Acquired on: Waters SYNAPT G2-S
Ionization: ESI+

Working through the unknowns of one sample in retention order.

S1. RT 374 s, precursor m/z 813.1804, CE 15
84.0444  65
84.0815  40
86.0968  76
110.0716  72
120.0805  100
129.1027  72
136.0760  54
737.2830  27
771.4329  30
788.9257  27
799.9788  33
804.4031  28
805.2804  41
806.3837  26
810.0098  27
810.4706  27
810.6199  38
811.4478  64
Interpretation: No confident formula. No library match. The spectrum may be mixed.

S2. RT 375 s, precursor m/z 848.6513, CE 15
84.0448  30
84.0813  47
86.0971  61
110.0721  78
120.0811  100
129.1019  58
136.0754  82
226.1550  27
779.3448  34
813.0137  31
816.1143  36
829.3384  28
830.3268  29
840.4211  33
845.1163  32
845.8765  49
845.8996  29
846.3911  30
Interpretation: No confident formula. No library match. The spectrum may be mixed.

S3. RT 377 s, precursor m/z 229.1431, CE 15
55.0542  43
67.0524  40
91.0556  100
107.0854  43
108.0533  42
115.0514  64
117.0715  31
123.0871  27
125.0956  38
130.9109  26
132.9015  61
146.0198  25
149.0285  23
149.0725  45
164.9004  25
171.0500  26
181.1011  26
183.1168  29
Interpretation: Ion formula probably C12H21O4+. Some main peaks are unassigned, so the spectrum may be mixed.

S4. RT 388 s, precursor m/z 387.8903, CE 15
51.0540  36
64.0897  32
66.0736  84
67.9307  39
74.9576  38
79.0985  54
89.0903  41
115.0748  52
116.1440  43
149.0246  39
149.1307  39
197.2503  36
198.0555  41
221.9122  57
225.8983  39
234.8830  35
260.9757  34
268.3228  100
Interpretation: Likely inorganic or metal-containing ion. A better scan would help confirm this. Confidence 0.78.

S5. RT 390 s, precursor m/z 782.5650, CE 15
86.0947  4
124.9999  11
184.0734  100
185.0784  5
577.5251  7
599.5009  11 (C37H68NaO4+)
600.4983  4 (C36H67NNaO4+)
723.4952  7 (C39H73NaO8P+)
724.4990  6
754.6020  9
768.7750  4
772.9426  6
782.5622  37 (C42H82NNaO8P+ precursor)
782.5764  14 (C42H82NNaO8P+ precursor)
Interpretation: Ion formula probably C42H82NNaO8P+. Likely class: Glycerophospholipids. Confidence 0.84. The spectrum may be mixed.

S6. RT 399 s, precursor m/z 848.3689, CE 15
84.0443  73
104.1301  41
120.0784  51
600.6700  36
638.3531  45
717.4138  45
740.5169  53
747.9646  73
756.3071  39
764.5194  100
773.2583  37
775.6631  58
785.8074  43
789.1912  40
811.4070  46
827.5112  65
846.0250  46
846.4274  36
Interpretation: No confident formula. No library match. The spectrum may be mixed.

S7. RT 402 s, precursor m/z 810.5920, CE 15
84.0826  4
86.0962  8 (C5H12N+)
110.0713  4
125.0016  7
184.0729  100
185.0712  6
583.2767  5
626.5120  6
647.5799  3
648.0019  4
728.8564  3
741.3205  4
751.5210  5
780.7339  4
792.9091  5
800.4224  4
806.8803  6
810.5964  16 (C44H86NNaO8P+ precursor)
Interpretation: Ion formula probably C44H86NNaO8P+. Another ion of the same compound would help confirm this. Confidence 0.80. The spectrum may be mixed.

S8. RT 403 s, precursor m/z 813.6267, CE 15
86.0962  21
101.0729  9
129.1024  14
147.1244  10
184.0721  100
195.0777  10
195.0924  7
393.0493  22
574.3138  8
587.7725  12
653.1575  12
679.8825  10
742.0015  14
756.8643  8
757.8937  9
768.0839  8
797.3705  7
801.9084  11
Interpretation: No confident formula. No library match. The spectrum may be mixed.
